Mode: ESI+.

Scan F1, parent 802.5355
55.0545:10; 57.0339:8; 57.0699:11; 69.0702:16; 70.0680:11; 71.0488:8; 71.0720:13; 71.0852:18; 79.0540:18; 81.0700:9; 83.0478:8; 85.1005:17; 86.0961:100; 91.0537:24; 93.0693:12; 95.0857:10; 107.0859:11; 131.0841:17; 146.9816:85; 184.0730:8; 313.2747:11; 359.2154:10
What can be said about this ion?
Likely formula C44H78NO8P ([M+Na]+, ion C44H78NNaO8P+). Class: Glycerophospholipids. (p = 0.75). RT = 12.2 min.
Peak assignments: m/z 146.9816 C2H5NaO4P+; m/z 131.0841 C10H11+; m/z 107.0859 C8H11+; m/z 95.0857 C7H11+; m/z 93.0693 C7H9+; m/z 91.0537 C7H7+; m/z 86.0961 C5H12N+; m/z 85.1005 C6H13+; m/z 81.0700 C6H9+; m/z 79.0540 C6H7+; m/z 71.0852 C5H11+; m/z 71.0488 C4H7O+; m/z 69.0702 C5H9+; m/z 57.0699 C4H9+; m/z 57.0339 C3H5O+; m/z 55.0545 C4H7+

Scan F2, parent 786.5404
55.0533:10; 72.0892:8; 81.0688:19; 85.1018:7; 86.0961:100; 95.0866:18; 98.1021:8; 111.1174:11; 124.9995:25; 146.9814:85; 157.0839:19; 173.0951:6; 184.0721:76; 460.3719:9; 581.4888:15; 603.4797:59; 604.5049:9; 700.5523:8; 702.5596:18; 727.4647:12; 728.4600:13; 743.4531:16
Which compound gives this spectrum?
Likely formula C44H78NO7P ([M+Na]+, ion C44H78NNaO7P+). Class: Glycerophospholipids. (p = 0.84). RT = 12.2 min.
Peak assignments: m/z 728.4600 C40H68NNaO7P+ (loss of C4H10); m/z 727.4647 C41H69NaO7P+ (loss of C3H9N); m/z 460.3719 C27H51NNaO3+; m/z 173.0951 C12H13O+; m/z 157.0839 C6H14NaO3+; m/z 146.9814 C2H5NaO4P+; m/z 111.1174 C8H15+; m/z 86.0961 C5H12N+; m/z 85.1018 C6H13+; m/z 81.0688 C6H9+; m/z 55.0533 C4H7+

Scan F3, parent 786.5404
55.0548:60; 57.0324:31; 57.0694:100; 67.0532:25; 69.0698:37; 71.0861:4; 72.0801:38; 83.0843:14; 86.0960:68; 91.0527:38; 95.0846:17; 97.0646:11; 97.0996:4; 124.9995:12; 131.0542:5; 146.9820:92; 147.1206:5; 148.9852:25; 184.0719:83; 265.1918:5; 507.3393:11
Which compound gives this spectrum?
Likely formula C44H78NO7P ([M+Na]+, ion C44H78NNaO7P+). This scan alone may not settle the call. (p = 0.77). RT = 12.2 min.
Peak assignments: m/z 507.3393 C24H53NaO7P+; m/z 146.9820 C2H5NaO4P+; m/z 97.0646 C6H9O+; m/z 95.0846 C7H11+; m/z 86.0960 C5H12N+; m/z 83.0843 C6H11+; m/z 72.0801 C4H10N+; m/z 71.0861 C5H11+; m/z 69.0698 C5H9+; m/z 67.0532 C5H7+; m/z 57.0694 C4H9+; m/z 57.0324 C3H5O+; m/z 55.0548 C4H7+

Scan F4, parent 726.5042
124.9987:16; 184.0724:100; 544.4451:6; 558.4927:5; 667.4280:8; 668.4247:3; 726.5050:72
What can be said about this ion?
Likely the lipid PC 32:4 (C40H72NO8P, [M+H]+). (p = 0.73). RT = 12.2 min.
Peak assignments: m/z 726.5050 C40H73NO8P+ precursor; m/z 667.4280 C37H64O8P+ (loss of C3H9N); m/z 544.4451 C31H63NO4P+; m/z 124.9987 C2H6O4P+

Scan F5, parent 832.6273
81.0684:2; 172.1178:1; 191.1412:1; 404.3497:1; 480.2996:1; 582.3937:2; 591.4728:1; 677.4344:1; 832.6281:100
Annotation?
Ion formula probably C47H87NNaO9+. This scan alone may not settle the call. RT = 12.2 min

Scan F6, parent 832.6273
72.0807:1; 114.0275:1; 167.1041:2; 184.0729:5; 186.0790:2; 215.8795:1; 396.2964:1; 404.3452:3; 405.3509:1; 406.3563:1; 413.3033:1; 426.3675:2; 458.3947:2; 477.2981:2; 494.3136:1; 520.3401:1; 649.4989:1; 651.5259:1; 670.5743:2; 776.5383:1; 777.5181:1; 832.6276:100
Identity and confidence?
Neutral losses: C6H10O5 to 670.5743. Low-mass fragments fit 72.0807 C4H10N+. RT = 12.3 min

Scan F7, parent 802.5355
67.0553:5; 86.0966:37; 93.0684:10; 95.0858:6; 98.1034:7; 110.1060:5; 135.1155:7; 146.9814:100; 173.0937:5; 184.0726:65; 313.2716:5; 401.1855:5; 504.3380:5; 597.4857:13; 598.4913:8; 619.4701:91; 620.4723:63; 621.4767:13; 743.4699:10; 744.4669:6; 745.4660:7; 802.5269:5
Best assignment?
Ion formula probably C44H78NNaO8P+. Class: Glycerophospholipids. This scan alone may not settle the call. (p = 0.79). RT = 12.3 min.
Peak assignments: m/z 802.5269 C44H78NNaO8P+ precursor; m/z 620.4723 C35H68NNaO4P+; m/z 504.3380 C24H52NNaO6P+; m/z 313.2716 C19H37O3+; m/z 173.0937 C10H14NaO+; m/z 146.9814 C2H5NaO4P+; m/z 135.1155 C10H15+; m/z 95.0858 C7H11+; m/z 86.0966 C5H12N+

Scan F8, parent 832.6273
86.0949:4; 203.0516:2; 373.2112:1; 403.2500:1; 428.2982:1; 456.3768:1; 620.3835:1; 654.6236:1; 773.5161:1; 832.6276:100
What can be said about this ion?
Ion formula probably C47H87NNaO9+. This scan alone may not settle the call. (p = 0.86). RT = 12.3 min.
Peak assignments: m/z 832.6276 C47H87NNaO9+ precursor; m/z 403.2500 C27H33NO2+•; m/z 203.0516 C6H12NaO6+

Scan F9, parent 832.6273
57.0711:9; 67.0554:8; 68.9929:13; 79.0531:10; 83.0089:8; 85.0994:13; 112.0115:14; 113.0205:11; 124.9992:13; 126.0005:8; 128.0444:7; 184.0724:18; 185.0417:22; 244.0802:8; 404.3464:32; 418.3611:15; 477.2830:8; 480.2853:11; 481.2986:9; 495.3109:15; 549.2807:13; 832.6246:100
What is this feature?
Low-mass fragments fit 79.0531 C6H7+. RT = 12.3 min

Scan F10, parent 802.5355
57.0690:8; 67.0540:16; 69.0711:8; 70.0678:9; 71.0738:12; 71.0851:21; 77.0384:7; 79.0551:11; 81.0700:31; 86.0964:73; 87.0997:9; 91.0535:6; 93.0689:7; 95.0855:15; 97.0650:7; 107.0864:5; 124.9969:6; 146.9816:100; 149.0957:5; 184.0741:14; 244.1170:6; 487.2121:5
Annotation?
Likely formula C44H78NO8P ([M+Na]+, ion C44H78NNaO8P+). Class: Glycerophospholipids. This scan alone may not settle the call. (p = 0.73). RT = 12.3 min.
Peak assignments: m/z 244.1170 C11H18NO5+; m/z 149.0957 C10H13O+; m/z 146.9816 C2H5NaO4P+; m/z 97.0650 C6H9O+; m/z 95.0855 C7H11+; m/z 93.0689 C7H9+; m/z 91.0535 C7H7+; m/z 86.0964 C5H12N+; m/z 81.0700 C6H9+; m/z 77.0384 C6H5+; m/z 71.0851 C5H11+; m/z 67.0540 C5H7+; m/z 57.0690 C4H9+

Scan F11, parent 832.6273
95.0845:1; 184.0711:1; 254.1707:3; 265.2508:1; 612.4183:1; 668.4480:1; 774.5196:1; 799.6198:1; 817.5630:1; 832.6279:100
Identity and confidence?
Likely the lipid HexCer 41:3;O3 (C47H87NO9, [M+Na]+). This scan alone may not settle the call. (p = 0.82). RT = 12.3 min.
Peak assignments: m/z 832.6279 C47H87NNaO9+ precursor; m/z 254.1707 C12H25NNaO3+; m/z 95.0845 C7H11+

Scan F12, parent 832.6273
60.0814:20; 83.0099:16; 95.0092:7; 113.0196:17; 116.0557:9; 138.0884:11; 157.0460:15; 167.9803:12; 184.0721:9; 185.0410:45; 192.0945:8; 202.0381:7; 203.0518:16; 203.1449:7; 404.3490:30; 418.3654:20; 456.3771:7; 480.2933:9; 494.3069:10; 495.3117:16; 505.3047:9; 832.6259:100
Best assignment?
Likely the lipid HexCer 41:3;O3 (C47H87NO9, [M+Na]+). This scan alone may not settle the call. (p = 0.80). RT = 12.3 min.
Peak assignments: m/z 832.6259 C47H87NNaO9+ precursor; m/z 456.3771 C28H51NNaO2+; m/z 203.0518 C6H12NaO6+; m/z 185.0410 C6H10NaO5+; m/z 157.0460 C5H10NaO4+; m/z 138.0884 C6H13NNaO+; m/z 113.0196 C3H6NaO3+; m/z 95.0092 C3H4NaO2+; m/z 83.0099 C2H4NaO2+; m/z 60.0814 C3H10N+

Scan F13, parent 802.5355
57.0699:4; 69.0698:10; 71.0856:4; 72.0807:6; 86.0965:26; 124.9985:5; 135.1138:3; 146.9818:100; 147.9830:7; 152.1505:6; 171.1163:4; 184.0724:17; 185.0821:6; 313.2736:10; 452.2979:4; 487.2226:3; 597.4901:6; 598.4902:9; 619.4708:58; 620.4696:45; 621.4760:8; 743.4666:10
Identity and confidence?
Likely formula C44H78NO8P ([M+Na]+, ion C44H78NNaO8P+). Class: Glycerophospholipids. This scan alone may not settle the call. (p = 0.73). RT = 12.3 min.
Peak assignments: m/z 598.4902 C33H70NNaO4P+; m/z 313.2736 C19H37O3+; m/z 171.1163 C13H15+; m/z 146.9818 C2H5NaO4P+; m/z 86.0965 C5H12N+; m/z 72.0807 C4H10N+; m/z 69.0698 C5H9+; m/z 57.0699 C4H9+

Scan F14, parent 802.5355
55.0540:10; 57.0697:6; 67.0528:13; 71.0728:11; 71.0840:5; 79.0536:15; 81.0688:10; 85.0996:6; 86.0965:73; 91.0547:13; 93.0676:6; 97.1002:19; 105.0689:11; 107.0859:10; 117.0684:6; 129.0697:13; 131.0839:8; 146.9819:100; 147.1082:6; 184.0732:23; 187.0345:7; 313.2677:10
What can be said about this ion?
Ion formula C44H78NNaO8P+; adduct and structure open. Class: Glycerophospholipids. (p = 0.97). RT = 12.3 min.
Peak assignments: m/z 146.9819 C2H5NaO4P+; m/z 129.0697 C10H9+; m/z 107.0859 C8H11+; m/z 105.0689 C8H9+; m/z 97.1002 C7H13+; m/z 91.0547 C7H7+; m/z 86.0965 C5H12N+; m/z 81.0688 C6H9+; m/z 79.0536 C6H7+; m/z 57.0697 C4H9+; m/z 55.0540 C4H7+

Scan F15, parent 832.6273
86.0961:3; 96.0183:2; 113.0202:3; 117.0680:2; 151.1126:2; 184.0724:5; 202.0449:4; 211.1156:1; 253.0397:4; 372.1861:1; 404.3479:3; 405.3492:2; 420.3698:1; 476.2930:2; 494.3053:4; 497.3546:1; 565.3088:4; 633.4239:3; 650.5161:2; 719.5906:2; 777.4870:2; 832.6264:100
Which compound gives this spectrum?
Low-mass fragments fit 96.0183 C3H2N3O+, 86.0961 C5H12N+. RT = 12.3 min

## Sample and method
Sample origin: Tunicata
Instrument: 6545 Q-TOF LC/MS
Preparation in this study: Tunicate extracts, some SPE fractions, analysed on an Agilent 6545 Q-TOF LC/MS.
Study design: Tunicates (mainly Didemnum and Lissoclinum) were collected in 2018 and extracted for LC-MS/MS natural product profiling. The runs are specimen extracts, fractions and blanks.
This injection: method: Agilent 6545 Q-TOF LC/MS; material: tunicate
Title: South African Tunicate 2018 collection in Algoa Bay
